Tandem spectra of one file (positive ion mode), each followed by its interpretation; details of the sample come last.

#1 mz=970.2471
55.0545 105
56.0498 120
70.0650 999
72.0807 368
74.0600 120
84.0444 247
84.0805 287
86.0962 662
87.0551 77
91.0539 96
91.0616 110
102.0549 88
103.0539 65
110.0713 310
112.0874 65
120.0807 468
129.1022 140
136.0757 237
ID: By mass alone: 136.0757 C8H10NO+, 129.1022 C6H13N2O+, 120.0807 C8H10N+, 110.0713 C5H8N3+, 103.0539 C8H7+, 102.0549 C4H8NO2+, 91.0539 C7H7+, 87.0551 C3H7N2O+, 86.0962 C5H12N+, 84.0805 C5H10N+, 84.0444 C4H6NO+, 74.0600 C3H8NO+, 72.0807 C4H10N+, 70.0650 C4H8N+, 56.0498 C3H6N+, 55.0545 C4H7+. Eluted at 323 s.

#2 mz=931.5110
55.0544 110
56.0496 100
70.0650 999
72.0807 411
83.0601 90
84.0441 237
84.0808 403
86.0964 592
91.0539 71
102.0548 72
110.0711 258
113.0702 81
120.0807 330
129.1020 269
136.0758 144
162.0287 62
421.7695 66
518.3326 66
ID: By mass alone: 136.0758 C8H10NO+, 129.1020 C6H13N2O+, 120.0807 C8H10N+, 113.0702 C5H9N2O+, 110.0711 C5H8N3+, 102.0548 C4H8NO2+, 91.0539 C7H7+, 86.0964 C5H12N+, 84.0808 C5H10N+, 84.0441 C4H6NO+, 83.0601 C4H7N2+, 72.0807 C4H10N+, 70.0650 C4H8N+, 56.0496 C3H6N+, 55.0544 C4H7+. Eluted at 323 s.

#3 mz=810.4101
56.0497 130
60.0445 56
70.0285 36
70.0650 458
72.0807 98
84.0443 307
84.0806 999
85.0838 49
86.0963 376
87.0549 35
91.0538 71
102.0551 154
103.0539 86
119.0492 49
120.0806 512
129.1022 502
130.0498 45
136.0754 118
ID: By mass alone: 136.0754 C8H10NO+, 129.1022 C6H13N2O+, 120.0806 C8H10N+, 103.0539 C8H7+, 102.0551 C4H8NO2+, 91.0538 C7H7+, 86.0963 C5H12N+, 84.0806 C5H10N+, 84.0443 C4H6NO+, 72.0807 C4H10N+, 70.0650 C4H8N+, 60.0445 C2H6NO+, 56.0497 C3H6N+. Eluted at 323 s.

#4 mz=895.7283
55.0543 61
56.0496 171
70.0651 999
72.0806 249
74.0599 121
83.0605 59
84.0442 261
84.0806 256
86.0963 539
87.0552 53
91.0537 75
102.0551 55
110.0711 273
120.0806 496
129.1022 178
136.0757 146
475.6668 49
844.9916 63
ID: By mass alone: 136.0757 C8H10NO+, 129.1022 C6H13N2O+, 120.0806 C8H10N+, 110.0711 C5H8N3+, 102.0551 C4H8NO2+, 91.0537 C7H7+, 87.0552 C3H7N2O+, 86.0963 C5H12N+, 84.0806 C5H10N+, 84.0442 C4H6NO+, 83.0605 C4H7N2+, 74.0599 C3H8NO+, 72.0806 C4H10N+, 70.0651 C4H8N+, 56.0496 C3H6N+, 55.0543 C4H7+. Eluted at 323 s.

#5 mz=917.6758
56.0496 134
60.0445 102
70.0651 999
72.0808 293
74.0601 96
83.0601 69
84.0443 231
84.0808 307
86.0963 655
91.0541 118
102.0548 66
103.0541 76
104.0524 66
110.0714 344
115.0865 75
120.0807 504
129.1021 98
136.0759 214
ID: By mass alone: 136.0759 C8H10NO+, 129.1021 C6H13N2O+, 120.0807 C8H10N+, 115.0865 C5H11N2O+, 103.0541 C8H7+, 102.0548 C4H8NO2+, 91.0541 C7H7+, 86.0963 C5H12N+, 84.0808 C5H10N+, 84.0443 C4H6NO+, 83.0601 C4H7N2+, 74.0601 C3H8NO+, 72.0808 C4H10N+, 70.0651 C4H8N+, 60.0445 C2H6NO+, 56.0496 C3H6N+. Eluted at 324 s.

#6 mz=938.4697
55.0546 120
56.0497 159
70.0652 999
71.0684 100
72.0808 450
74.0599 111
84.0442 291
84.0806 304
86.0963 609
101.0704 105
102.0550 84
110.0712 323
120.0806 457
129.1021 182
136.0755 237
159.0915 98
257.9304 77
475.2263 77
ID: By mass alone: 159.0915 C10H11N2+, 136.0755 C8H10NO+, 129.1021 C6H13N2O+, 120.0806 C8H10N+, 110.0712 C5H8N3+, 102.0550 C4H8NO2+, 101.0704 C4H9N2O+, 86.0963 C5H12N+, 84.0806 C5H10N+, 84.0442 C4H6NO+, 74.0599 C3H8NO+, 72.0808 C4H10N+, 70.0652 C4H8N+, 56.0497 C3H6N+, 55.0546 C4H7+. Eluted at 325 s.

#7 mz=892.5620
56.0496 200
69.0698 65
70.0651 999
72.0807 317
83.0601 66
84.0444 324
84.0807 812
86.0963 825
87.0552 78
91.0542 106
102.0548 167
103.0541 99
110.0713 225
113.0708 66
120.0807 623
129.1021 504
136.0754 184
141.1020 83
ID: By mass alone: 141.1020 C7H13N2O+, 129.1021 C6H13N2O+, 120.0807 C8H10N+, 113.0708 C5H9N2O+, 103.0541 C8H7+, 102.0548 C4H8NO2+, 91.0542 C7H7+, 87.0552 C3H7N2O+, 86.0963 C5H12N+, 84.0807 C5H10N+, 84.0444 C4H6NO+, 83.0601 C4H7N2+, 72.0807 C4H10N+, 70.0651 C4H8N+, 69.0698 C5H9+, 56.0496 C3H6N+. Eluted at 326 s.

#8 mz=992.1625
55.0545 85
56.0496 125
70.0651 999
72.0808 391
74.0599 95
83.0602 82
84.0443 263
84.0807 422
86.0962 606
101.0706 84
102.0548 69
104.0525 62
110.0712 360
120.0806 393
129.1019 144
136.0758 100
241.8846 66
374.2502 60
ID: By mass alone: 136.0758 C8H10NO+, 120.0806 C8H10N+, 110.0712 C5H8N3+, 102.0548 C4H8NO2+, 101.0706 C4H9N2O+, 86.0962 C5H12N+, 84.0807 C5H10N+, 84.0443 C4H6NO+, 83.0602 C4H7N2+, 74.0599 C3H8NO+, 72.0808 C4H10N+, 70.0651 C4H8N+, 56.0496 C3H6N+, 55.0545 C4H7+. Eluted at 326 s.

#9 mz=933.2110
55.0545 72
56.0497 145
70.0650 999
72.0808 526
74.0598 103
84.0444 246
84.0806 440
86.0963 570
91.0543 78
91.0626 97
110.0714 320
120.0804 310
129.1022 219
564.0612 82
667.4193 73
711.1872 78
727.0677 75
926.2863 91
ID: By mass alone: 129.1022 C6H13N2O+, 120.0804 C8H10N+, 91.0543 C7H7+, 86.0963 C5H12N+, 84.0806 C5H10N+, 84.0444 C4H6NO+, 74.0598 C3H8NO+, 72.0808 C4H10N+, 70.0650 C4H8N+, 56.0497 C3H6N+, 55.0545 C4H7+. Eluted at 327 s.

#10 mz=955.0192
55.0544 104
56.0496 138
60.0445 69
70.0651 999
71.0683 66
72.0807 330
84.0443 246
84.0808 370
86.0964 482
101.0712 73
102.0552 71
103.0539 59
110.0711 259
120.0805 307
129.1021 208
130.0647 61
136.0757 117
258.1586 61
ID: By mass alone: 136.0757 C8H10NO+, 130.0647 C9H8N+, 129.1021 C6H13N2O+, 120.0805 C8H10N+, 110.0711 C5H8N3+, 103.0539 C8H7+, 102.0552 C4H8NO2+, 101.0712 C4H9N2O+, 86.0964 C5H12N+, 84.0808 C5H10N+, 84.0443 C4H6NO+, 72.0807 C4H10N+, 70.0651 C4H8N+, 60.0445 C2H6NO+, 56.0496 C3H6N+, 55.0544 C4H7+. Eluted at 328 s.

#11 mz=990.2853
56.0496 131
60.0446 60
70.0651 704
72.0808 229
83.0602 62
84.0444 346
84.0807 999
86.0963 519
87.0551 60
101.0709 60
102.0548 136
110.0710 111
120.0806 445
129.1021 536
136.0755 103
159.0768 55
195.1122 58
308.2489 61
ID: By mass alone: 136.0755 C8H10NO+, 129.1021 C6H13N2O+, 120.0806 C8H10N+, 110.0710 C5H8N3+, 102.0548 C4H8NO2+, 101.0709 C4H9N2O+, 87.0551 C3H7N2O+, 86.0963 C5H12N+, 84.0807 C5H10N+, 84.0444 C4H6NO+, 83.0602 C4H7N2+, 72.0808 C4H10N+, 70.0651 C4H8N+, 60.0446 C2H6NO+, 56.0496 C3H6N+. Eluted at 328 s.

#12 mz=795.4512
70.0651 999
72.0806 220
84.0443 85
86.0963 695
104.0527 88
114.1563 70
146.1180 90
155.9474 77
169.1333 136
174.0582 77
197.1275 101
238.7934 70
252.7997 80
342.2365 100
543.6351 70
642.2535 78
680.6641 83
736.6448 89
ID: By mass alone: 169.1333 C9H17N2O+, 146.1180 C7H16NO2+, 86.0963 C5H12N+, 84.0443 C4H6NO+, 72.0806 C4H10N+, 70.0651 C4H8N+. Eluted at 328 s.

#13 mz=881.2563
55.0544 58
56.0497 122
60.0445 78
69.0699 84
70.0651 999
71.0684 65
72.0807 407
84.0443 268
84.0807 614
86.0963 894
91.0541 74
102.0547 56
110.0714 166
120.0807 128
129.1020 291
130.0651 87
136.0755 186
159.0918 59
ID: By mass alone: 159.0918 C10H11N2+, 136.0755 C8H10NO+, 130.0651 C9H8N+, 129.1020 C6H13N2O+, 120.0807 C8H10N+, 102.0547 C4H8NO2+, 91.0541 C7H7+, 86.0963 C5H12N+, 84.0807 C5H10N+, 84.0443 C4H6NO+, 72.0807 C4H10N+, 70.0651 C4H8N+, 69.0699 C5H9+, 60.0445 C2H6NO+, 56.0497 C3H6N+, 55.0544 C4H7+. Eluted at 333 s.

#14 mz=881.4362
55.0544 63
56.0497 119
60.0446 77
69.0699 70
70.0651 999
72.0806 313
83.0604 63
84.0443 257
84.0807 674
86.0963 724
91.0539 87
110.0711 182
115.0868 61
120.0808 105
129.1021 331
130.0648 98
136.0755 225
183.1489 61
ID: By mass alone: 136.0755 C8H10NO+, 130.0648 C9H8N+, 129.1021 C6H13N2O+, 120.0808 C8H10N+, 115.0868 C5H11N2O+, 110.0711 C5H8N3+, 91.0539 C7H7+, 86.0963 C5H12N+, 84.0807 C5H10N+, 84.0443 C4H6NO+, 83.0604 C4H7N2+, 72.0806 C4H10N+, 70.0651 C4H8N+, 69.0699 C5H9+, 60.0446 C2H6NO+, 56.0497 C3H6N+, 55.0544 C4H7+. Eluted at 337 s.

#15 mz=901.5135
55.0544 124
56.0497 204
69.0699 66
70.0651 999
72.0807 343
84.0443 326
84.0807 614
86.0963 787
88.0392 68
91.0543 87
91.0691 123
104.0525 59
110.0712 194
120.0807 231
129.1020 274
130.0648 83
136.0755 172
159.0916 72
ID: By mass alone: 159.0916 C10H11N2+, 136.0755 C8H10NO+, 130.0648 C9H8N+, 129.1020 C6H13N2O+, 120.0807 C8H10N+, 110.0712 C5H8N3+, 91.0543 C7H7+, 88.0392 C3H6NO2+, 86.0963 C5H12N+, 84.0807 C5H10N+, 84.0443 C4H6NO+, 72.0807 C4H10N+, 70.0651 C4H8N+, 69.0699 C5H9+, 56.0497 C3H6N+, 55.0544 C4H7+. Eluted at 337 s.

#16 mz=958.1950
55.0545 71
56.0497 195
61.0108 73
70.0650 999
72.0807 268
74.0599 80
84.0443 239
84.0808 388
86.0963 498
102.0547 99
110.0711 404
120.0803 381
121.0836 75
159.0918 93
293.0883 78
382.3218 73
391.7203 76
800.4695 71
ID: By mass alone: 159.0918 C10H11N2+, 120.0803 C8H10N+, 110.0711 C5H8N3+, 102.0547 C4H8NO2+, 86.0963 C5H12N+, 84.0808 C5H10N+, 84.0443 C4H6NO+, 74.0599 C3H8NO+, 72.0807 C4H10N+, 70.0650 C4H8N+, 56.0497 C3H6N+, 55.0545 C4H7+. Eluted at 337 s.

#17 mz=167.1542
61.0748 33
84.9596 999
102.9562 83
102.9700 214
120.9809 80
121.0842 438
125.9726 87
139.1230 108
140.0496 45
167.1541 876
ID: Precursor loses C2H4 to 139.1230. By mass alone: 139.1230 C8H15N2+. Eluted at 391 s.

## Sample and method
Sample origin: Mus musculus
Instrument: Q Exactive
Extract: 70% methanol
Genotype: wild type
Material: kidney
Project: BAAT knockout mouse metabolome
Keywords: Mouse, bile acid, BAAT
